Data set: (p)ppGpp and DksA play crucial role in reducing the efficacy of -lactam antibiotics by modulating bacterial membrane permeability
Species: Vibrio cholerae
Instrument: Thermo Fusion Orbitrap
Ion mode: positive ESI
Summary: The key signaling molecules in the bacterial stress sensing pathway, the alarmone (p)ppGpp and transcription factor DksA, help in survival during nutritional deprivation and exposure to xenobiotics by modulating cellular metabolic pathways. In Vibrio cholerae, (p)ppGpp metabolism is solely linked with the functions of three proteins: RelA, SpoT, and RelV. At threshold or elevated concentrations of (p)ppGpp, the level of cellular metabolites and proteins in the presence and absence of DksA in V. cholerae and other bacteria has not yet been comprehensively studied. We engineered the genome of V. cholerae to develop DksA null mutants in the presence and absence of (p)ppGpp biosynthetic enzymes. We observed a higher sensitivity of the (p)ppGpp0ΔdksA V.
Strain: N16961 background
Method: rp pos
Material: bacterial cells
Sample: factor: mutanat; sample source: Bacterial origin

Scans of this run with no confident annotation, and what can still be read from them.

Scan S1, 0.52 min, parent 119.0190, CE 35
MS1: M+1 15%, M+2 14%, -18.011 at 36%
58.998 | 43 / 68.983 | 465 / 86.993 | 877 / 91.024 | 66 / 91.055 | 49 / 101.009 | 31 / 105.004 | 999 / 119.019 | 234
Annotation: Reads as magnesium adduct ion (MgC2H7O4+). (p = 0.95)

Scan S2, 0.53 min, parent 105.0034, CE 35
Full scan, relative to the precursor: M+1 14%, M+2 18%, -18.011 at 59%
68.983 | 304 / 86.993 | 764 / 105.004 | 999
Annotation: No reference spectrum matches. No formula scored well. Precursor loses H2O to 86.993, 2 H2O to 68.983.

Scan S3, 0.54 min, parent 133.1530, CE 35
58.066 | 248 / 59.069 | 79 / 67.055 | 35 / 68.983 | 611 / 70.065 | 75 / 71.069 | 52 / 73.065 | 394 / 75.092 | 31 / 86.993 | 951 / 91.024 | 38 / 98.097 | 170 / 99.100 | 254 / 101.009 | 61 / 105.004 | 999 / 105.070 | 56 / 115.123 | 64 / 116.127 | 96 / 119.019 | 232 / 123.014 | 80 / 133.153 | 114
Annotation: Composition C6H18N3+; not identified further. The selected precursor is its M+1 isotope peak. The spectrum may be mixed.

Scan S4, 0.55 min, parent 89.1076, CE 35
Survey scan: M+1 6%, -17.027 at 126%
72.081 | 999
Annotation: Putrescine, NCCCCN; C4H12N2, [M+H]+. No standard was run. (p = 0.93).
Fragment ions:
- 72.081 = C4H10N+
Structure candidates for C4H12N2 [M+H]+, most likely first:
- Putrescine, NCCCCN: 93%
- none of these: 7%

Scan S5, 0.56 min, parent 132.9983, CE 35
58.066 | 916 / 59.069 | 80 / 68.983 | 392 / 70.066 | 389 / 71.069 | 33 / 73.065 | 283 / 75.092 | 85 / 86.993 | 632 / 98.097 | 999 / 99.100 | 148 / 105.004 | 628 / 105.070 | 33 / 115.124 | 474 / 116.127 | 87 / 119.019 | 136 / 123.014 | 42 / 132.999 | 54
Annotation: Reads as magnesium adduct ion (MgC2H5O5+). (p = 0.75) The spectrum may be mixed.

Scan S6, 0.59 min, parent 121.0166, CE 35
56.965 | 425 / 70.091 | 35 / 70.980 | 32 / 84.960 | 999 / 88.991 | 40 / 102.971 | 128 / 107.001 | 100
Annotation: Likely inorganic or metal-containing ion. (p = 0.80) The spectrum may be mixed.

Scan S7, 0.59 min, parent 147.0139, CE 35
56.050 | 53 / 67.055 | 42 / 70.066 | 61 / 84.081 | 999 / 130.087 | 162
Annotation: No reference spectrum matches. No formula scored well. The spectrum may be mixed.

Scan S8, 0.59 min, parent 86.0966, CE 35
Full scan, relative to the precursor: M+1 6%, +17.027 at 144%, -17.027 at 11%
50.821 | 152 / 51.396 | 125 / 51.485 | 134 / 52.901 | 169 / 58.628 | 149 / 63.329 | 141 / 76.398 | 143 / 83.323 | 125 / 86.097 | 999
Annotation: Best ion formula, uncertain: C5H12N+. Another ion of the same compound would help confirm this. Much of the strong signal is not assigned to this ion.

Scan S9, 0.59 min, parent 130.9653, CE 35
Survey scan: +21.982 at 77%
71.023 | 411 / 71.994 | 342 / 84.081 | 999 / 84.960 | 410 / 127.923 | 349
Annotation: Likely inorganic or metal-containing ion. A better scan would help confirm this. (p = 0.78)

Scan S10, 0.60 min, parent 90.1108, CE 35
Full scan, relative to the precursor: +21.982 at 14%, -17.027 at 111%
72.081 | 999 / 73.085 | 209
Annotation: Likely Putrescine, NCCCCN (C4H12N2, [M+H]+). Likely class: Organonitrogen compounds. The selected precursor is its M+1 isotope peak. (p = 0.87)

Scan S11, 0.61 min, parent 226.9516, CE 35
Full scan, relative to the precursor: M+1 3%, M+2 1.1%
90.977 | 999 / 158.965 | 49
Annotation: Reads as salt cluster ion (C3H3O6Na4+). (p = 0.97)

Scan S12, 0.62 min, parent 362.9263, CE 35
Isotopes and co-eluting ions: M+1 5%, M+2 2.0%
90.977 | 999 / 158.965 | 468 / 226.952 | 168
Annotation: Likely inorganic or metal-containing ion. (p = 0.80)

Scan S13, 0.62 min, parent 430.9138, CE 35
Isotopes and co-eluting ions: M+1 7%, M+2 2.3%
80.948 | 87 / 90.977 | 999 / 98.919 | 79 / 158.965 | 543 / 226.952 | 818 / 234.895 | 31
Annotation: Reads as salt cluster ion (C6H6O12Na7+). (p = 0.84)

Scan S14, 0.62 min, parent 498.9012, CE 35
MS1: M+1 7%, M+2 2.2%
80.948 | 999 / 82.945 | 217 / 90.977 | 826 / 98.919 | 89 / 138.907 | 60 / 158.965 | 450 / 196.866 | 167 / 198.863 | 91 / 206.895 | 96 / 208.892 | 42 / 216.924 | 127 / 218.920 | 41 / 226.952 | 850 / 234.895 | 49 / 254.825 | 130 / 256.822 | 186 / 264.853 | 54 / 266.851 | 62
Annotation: Likely inorganic or metal-containing ion. (p = 0.80)

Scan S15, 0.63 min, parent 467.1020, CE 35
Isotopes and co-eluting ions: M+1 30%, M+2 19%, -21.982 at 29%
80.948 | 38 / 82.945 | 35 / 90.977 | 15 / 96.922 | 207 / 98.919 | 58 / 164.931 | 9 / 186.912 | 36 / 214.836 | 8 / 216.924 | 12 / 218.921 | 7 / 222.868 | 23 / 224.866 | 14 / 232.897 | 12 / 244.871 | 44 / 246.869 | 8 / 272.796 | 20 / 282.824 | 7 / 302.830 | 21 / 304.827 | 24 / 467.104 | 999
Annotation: Likely inorganic or metal-containing ion. (p = 0.80)

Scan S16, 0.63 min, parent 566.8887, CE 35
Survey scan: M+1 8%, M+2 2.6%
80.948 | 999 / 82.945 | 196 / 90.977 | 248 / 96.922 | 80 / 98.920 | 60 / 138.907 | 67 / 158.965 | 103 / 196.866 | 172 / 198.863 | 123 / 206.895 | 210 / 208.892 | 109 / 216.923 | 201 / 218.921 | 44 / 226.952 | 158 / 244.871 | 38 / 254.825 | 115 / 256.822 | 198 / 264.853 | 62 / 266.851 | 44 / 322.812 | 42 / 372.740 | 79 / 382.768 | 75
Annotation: Likely inorganic or metal-containing ion. (p = 0.80)

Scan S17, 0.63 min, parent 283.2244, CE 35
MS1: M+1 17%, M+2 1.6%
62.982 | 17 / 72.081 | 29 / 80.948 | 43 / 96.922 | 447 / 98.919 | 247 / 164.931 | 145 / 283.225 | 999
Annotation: Composition C15H32NaO3+; not identified further. Another ion of the same compound would help confirm this.

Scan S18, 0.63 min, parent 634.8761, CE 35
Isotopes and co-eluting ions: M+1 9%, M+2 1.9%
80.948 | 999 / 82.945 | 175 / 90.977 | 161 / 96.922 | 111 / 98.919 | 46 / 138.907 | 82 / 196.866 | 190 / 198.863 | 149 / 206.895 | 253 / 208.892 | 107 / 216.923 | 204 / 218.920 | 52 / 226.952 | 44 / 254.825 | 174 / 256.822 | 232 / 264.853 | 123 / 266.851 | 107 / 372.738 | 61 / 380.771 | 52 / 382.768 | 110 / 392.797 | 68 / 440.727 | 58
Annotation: Likely inorganic or metal-containing ion. (p = 0.80)

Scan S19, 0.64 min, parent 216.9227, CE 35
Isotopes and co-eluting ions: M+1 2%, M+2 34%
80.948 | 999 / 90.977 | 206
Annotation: Reads as salt cluster ion (C2O2ClF3Na3+). (p = 0.97)

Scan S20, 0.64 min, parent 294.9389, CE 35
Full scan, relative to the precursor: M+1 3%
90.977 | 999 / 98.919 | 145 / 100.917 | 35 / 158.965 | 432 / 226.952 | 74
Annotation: Likely inorganic or metal-containing ion. (p = 0.80)

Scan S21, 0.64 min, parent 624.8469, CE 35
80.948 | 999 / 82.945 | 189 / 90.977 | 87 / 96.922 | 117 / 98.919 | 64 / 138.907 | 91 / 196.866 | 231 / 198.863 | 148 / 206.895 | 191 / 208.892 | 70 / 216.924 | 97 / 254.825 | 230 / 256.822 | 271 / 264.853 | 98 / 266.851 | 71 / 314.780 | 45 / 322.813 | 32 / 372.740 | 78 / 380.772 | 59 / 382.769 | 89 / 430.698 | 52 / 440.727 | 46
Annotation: Likely inorganic or metal-containing ion. (p = 0.80)

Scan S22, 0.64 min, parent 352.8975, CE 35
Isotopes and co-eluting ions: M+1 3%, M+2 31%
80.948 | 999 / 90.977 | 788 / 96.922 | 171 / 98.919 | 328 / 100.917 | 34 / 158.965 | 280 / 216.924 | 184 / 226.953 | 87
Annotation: Likely inorganic or metal-containing ion. (p = 0.80)
